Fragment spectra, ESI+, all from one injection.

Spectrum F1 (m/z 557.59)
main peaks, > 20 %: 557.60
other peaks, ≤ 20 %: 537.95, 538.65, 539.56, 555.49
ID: Reads as inorganic or metal-containing ion. RT = 10.5 min

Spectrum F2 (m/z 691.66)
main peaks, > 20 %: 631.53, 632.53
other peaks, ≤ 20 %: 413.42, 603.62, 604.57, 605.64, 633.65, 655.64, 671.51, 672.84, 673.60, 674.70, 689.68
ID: Reads as inorganic or metal-containing ion. RT = 4.1 min

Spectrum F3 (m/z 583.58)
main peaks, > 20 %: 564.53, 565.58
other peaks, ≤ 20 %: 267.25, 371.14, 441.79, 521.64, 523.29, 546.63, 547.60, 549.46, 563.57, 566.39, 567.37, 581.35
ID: Reads as inorganic or metal-containing ion. RT = 9.9 min

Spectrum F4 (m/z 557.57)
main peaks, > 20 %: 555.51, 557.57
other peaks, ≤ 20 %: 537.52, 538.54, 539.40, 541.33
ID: Reads as inorganic or metal-containing ion. RT = 10.7 min

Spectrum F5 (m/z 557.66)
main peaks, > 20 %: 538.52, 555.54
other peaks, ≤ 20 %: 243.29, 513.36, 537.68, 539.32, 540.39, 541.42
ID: Reads as inorganic or metal-containing ion. RT = 10.5 min

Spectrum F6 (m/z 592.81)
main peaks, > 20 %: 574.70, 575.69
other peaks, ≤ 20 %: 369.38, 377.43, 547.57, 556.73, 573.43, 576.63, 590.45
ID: Reads as inorganic or metal-containing ion. RT = 13.2 min

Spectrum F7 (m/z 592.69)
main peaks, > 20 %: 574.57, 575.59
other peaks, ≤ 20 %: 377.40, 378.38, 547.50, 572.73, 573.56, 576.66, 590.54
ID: Reads as inorganic or metal-containing ion. RT = 13.3 min

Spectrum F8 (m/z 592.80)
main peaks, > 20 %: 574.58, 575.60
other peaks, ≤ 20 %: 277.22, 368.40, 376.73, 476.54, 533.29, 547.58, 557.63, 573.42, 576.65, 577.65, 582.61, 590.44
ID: Reads as inorganic or metal-containing ion. RT = 13.4 min

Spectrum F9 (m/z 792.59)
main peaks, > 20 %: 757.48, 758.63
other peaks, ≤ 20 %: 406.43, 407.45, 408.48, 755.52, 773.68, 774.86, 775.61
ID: Tentative composition C46H83NO7P+. RT = 10.5 min

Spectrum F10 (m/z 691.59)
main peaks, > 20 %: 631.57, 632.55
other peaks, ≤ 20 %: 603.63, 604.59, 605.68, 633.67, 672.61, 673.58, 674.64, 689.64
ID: Reads as inorganic or metal-containing ion. RT = 4.2 min

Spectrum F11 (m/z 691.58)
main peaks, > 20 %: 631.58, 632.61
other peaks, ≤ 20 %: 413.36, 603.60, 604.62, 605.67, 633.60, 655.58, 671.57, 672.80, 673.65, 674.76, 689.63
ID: Reads as inorganic or metal-containing ion. RT = 4.2 min

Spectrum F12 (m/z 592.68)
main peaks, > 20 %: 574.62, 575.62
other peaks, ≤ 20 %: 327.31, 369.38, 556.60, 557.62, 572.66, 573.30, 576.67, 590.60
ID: Reads as inorganic or metal-containing ion. RT = 13.4 min

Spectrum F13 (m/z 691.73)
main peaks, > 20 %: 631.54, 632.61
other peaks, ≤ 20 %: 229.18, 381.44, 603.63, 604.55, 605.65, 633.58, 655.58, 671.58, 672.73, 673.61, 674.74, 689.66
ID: Reads as inorganic or metal-containing ion. RT = 4.3 min

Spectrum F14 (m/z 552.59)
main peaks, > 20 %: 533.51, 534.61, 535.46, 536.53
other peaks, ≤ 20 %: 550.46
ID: Reads as inorganic or metal-containing ion. RT = 10.7 min

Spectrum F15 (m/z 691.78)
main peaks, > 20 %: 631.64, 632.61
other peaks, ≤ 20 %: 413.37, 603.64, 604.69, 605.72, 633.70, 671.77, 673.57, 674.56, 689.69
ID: Reads as inorganic or metal-containing ion. RT = 4.2 min

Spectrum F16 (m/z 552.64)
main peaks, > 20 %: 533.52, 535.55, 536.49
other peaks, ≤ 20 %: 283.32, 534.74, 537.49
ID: Reads as inorganic or metal-containing ion. RT = 10.6 min

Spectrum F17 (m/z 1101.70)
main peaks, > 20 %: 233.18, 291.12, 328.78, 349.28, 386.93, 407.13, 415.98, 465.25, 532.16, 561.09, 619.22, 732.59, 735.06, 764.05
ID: Tentatively Aureobasidin A, CCC(C)C1NC(=O)C2CCCN2C(=O)C(Cc2ccccc2)N(C)C(=O)C(Cc2ccccc2)NC(=O)C(C(C)C)N(C)C(=O)C(C(C)CC)OC(=O)C(C(C)(C)O)N(C)C(=O)C(CC(C)C)NC(=O)C(C(C)C)N(C)C1=O or a related isomer (C60H92N8O11, [M+H]+). RT = 4.7 min

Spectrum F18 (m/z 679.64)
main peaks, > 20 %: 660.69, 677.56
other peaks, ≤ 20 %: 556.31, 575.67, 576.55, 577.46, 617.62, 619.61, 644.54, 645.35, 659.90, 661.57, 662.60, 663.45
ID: Reads as inorganic or metal-containing ion. RT = 6.4 min

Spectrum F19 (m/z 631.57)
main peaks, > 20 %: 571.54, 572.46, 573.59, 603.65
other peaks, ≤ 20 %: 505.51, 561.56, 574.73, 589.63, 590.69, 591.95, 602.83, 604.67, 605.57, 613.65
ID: Reads as inorganic or metal-containing ion. RT = 4.2 min

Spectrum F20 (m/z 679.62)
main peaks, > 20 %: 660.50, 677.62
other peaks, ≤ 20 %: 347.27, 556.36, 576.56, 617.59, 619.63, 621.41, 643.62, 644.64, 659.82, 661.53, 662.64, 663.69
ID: Reads as inorganic or metal-containing ion. RT = 6.3 min

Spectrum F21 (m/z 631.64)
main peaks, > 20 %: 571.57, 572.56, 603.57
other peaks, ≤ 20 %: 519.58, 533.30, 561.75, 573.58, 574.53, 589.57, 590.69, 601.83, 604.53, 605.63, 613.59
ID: Reads as inorganic or metal-containing ion. RT = 4.2 min

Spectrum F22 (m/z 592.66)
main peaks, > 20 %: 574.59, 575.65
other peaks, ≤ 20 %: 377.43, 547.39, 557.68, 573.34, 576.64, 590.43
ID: Reads as inorganic or metal-containing ion. RT = 13.2 min

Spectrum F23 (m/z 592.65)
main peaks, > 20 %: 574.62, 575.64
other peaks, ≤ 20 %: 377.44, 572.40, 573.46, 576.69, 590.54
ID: Reads as inorganic or metal-containing ion. RT = 13.3 min

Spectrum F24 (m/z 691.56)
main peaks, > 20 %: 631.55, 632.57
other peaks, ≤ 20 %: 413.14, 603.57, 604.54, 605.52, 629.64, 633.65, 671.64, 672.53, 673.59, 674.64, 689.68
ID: Reads as inorganic or metal-containing ion. RT = 4.3 min

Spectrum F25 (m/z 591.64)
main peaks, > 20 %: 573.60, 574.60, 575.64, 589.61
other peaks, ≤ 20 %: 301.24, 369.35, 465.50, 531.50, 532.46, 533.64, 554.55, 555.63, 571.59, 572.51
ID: Reads as inorganic or metal-containing ion. RT = 4.1 min

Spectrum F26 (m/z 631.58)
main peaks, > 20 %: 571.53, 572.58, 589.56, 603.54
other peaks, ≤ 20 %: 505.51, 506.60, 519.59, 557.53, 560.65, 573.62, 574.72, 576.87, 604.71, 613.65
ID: Reads as inorganic or metal-containing ion. RT = 4.2 min

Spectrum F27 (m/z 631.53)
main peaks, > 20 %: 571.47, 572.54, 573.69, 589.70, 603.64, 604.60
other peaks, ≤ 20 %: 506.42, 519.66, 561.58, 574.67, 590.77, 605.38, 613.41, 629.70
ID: Reads as inorganic or metal-containing ion. RT = 4.1 min

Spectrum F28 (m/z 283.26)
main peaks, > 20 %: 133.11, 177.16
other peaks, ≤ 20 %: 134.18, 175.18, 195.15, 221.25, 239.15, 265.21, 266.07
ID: Tentative composition C18H35O2+. RT = 11.0 min

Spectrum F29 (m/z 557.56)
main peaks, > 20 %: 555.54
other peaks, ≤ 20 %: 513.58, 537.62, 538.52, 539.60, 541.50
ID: Reads as inorganic or metal-containing ion. RT = 10.6 min

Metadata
Organism: Halalkaliarchaeum desulfuricum
MS platform: LTQ XL
Study design: Intact polar lipids of halo(alkali)philic archaea from hypersaline lakes were profiled, one run per strain. The design is a survey of lipid composition across species, with no experimental treatment.
Sample metadata: setting: hypersaline lake isolate; material: archaeal biomass lipid extract
Project: Lipidome of archaea From Hypersaline Lakes2
Tags: amylolytic natronoarchaea, sulfur-respiring haloarchaea, hypersaline lakes, lipids, archaea
